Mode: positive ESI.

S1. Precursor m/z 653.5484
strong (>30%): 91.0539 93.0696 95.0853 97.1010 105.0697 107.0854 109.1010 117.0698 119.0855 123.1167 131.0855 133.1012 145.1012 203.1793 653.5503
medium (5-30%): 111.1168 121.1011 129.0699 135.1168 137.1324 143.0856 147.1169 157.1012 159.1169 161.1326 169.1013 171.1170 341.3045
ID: By mass alone: 171.1170 C13H15+, 169.1013 C13H13+, 161.1326 C12H17+, 159.1169 C12H15+, 157.1012 C12H13+, 147.1169 C11H15+, 145.1012 C11H13+, 143.0856 C11H11+, 137.1324 C10H17+, 135.1168 C10H15+, 133.1012 C10H13+, 131.0855 C10H11+, 129.0699 C10H9+, 123.1167 C9H15+, 121.1011 C9H13+, 119.0855 C9H11+, 117.0698 C9H9+, 111.1168 C8H15+, 109.1010 C8H13+, 107.0854 C8H11+, 105.0697 C8H9+, 97.1010 C7H13+, 95.0853 C7H11+, 93.0696 C7H9+, 91.0539 C7H7+. Observed at 3478 s.

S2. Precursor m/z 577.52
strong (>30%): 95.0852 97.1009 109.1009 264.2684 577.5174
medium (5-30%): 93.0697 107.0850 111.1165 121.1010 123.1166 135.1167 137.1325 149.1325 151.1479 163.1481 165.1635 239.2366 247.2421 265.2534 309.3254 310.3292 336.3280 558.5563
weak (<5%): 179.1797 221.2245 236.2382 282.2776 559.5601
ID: By mass alone: 165.1635 C12H21+, 163.1481 C12H19+, 151.1479 C11H19+, 149.1325 C11H17+, 137.1325 C10H17+, 135.1167 C10H15+, 123.1166 C9H15+, 121.1010 C9H13+, 111.1165 C8H15+, 109.1009 C8H13+, 107.0850 C8H11+, 97.1009 C7H13+, 95.0852 C7H11+, 93.0697 C7H9+. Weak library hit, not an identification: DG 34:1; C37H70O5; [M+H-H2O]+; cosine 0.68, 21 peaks. Observed at 3754 s.

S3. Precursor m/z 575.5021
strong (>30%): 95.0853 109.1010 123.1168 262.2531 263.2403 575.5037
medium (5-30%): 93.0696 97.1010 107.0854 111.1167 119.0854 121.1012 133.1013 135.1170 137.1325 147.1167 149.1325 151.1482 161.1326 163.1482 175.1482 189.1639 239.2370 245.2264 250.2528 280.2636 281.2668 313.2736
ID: By mass alone: 163.1482 C12H19+, 161.1326 C12H17+, 151.1482 C11H19+, 149.1325 C11H17+, 147.1167 C11H15+, 137.1325 C10H17+, 135.1170 C10H15+, 133.1013 C10H13+, 123.1168 C9H15+, 121.1012 C9H13+, 119.0854 C9H11+, 111.1167 C8H15+, 109.1010 C8H13+, 107.0854 C8H11+, 97.1010 C7H13+, 95.0853 C7H11+, 93.0696 C7H9+. Observed at 3550 s.

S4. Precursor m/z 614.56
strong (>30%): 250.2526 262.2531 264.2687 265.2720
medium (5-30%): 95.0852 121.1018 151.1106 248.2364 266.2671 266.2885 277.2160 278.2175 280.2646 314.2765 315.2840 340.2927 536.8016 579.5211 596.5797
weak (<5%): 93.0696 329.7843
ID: Tentative composition C37H74NO5+. What was isolated is the M+2 isotope of that ion. Confidence 0.68. Observed at 3668 s.

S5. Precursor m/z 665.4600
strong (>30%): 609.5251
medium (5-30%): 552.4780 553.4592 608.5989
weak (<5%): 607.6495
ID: Tentative composition C42H64O4P+. What was isolated is the M+2 isotope of that ion. Observed at 3521 s.

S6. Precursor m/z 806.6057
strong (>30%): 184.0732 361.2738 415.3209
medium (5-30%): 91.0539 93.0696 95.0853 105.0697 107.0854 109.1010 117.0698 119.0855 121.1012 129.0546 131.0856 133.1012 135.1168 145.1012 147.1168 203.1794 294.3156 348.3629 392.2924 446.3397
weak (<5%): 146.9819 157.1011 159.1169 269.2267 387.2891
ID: By mass alone: 147.1168 C11H15+, 145.1012 C11H13+, 135.1168 C10H15+, 133.1012 C10H13+, 131.0856 C10H11+, 121.1012 C9H13+, 119.0855 C9H11+, 117.0698 C9H9+, 109.1010 C8H13+, 107.0854 C8H11+, 105.0697 C8H9+, 95.0853 C7H11+, 93.0696 C7H9+, 91.0539 C7H7+. Observed at 3695 s.

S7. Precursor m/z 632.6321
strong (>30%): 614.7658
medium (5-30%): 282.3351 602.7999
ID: Reads as inorganic or metal-containing ion. Confidence 0.65. Observed at 3928 s.

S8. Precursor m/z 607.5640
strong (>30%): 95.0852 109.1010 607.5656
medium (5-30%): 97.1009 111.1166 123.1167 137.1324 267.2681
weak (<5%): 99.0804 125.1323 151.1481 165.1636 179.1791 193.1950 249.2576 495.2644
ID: By mass alone: 151.1481 C11H19+, 137.1324 C10H17+, 125.1323 C9H17+, 123.1167 C9H15+, 111.1166 C8H15+, 109.1010 C8H13+, 97.1009 C7H13+, 95.0852 C7H11+. Observed at 3908 s.

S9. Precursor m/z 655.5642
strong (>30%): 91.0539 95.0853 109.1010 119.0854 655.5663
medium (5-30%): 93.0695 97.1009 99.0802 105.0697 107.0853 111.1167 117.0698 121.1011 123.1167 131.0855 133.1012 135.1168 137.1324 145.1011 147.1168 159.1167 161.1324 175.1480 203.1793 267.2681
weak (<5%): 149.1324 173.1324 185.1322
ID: By mass alone: 173.1324 C13H17+, 161.1324 C12H17+, 159.1167 C12H15+, 149.1324 C11H17+, 147.1168 C11H15+, 145.1011 C11H13+, 137.1324 C10H17+, 135.1168 C10H15+, 133.1012 C10H13+, 131.0855 C10H11+, 123.1167 C9H15+, 121.1011 C9H13+, 119.0854 C9H11+, 117.0698 C9H9+, 111.1167 C8H15+, 109.1010 C8H13+, 107.0853 C8H11+, 105.0697 C8H9+, 97.1009 C7H13+, 95.0853 C7H11+, 93.0695 C7H9+, 91.0539 C7H7+. Observed at 3524 s.

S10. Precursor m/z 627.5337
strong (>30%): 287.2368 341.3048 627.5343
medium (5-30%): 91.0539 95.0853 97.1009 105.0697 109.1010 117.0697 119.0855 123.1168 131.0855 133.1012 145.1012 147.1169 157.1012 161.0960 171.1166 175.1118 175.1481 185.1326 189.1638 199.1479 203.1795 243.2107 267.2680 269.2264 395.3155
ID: By mass alone: 171.1166 C13H15+, 157.1012 C12H13+, 147.1169 C11H15+, 145.1012 C11H13+, 133.1012 C10H13+, 131.0855 C10H11+, 123.1168 C9H15+, 119.0855 C9H11+, 117.0697 C9H9+, 109.1010 C8H13+, 105.0697 C8H9+, 97.1009 C7H13+, 95.0853 C7H11+, 91.0539 C7H7+. Observed at 3700 s.

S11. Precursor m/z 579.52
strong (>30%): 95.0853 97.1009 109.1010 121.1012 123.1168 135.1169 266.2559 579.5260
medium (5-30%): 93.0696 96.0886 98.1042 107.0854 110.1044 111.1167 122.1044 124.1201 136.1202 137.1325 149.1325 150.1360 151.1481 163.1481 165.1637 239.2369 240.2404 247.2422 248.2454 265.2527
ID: By mass alone: 165.1637 C12H21+, 163.1481 C12H19+, 151.1481 C11H19+, 149.1325 C11H17+, 137.1325 C10H17+, 135.1169 C10H15+, 123.1168 C9H15+, 121.1012 C9H13+, 111.1167 C8H15+, 109.1010 C8H13+, 107.0854 C8H11+, 97.1009 C7H13+, 95.0853 C7H11+, 93.0696 C7H9+. Observed at 3676 s.

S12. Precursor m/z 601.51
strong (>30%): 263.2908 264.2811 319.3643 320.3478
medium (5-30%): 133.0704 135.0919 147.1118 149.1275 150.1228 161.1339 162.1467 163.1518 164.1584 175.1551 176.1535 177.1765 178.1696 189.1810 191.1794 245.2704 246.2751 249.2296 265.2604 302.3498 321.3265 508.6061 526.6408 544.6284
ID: By mass alone: 150.1228 C5H16N3O2+, 149.1275 C6H17N2O2+, 147.1118 C6H15N2O2+. Observed at 3840 s.

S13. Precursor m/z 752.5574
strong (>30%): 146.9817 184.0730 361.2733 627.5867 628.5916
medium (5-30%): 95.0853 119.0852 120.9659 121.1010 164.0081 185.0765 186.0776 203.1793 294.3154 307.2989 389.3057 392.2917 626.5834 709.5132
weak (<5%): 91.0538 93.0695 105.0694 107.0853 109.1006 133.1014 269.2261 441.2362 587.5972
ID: By mass alone: 121.1010 C9H13+, 119.0852 C9H11+, 95.0853 C7H11+. Observed at 3780 s.

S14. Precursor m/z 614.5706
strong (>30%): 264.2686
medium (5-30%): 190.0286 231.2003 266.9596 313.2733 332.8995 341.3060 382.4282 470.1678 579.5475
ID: No annotation. Observed at 3793 s.

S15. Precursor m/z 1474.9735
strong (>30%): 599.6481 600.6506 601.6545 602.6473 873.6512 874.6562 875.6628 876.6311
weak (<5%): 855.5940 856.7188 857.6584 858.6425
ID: The ion is C81H144NaO17P2+. What was isolated is the M+1 isotope of that ion. Observed at 3895 s.

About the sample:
Organism or sample type: Papio anubis
Mass spectrometer: LTQ Orbitrap Velos (Thermo Scientific)
This injection: material: fetal cardiac tissue
Title: MetaboLights MTBLS426 - GNPS Sexual dimorphism in the fetal cardiac response to maternal nutrient restriction.
Keywords: Papio anubis
Repository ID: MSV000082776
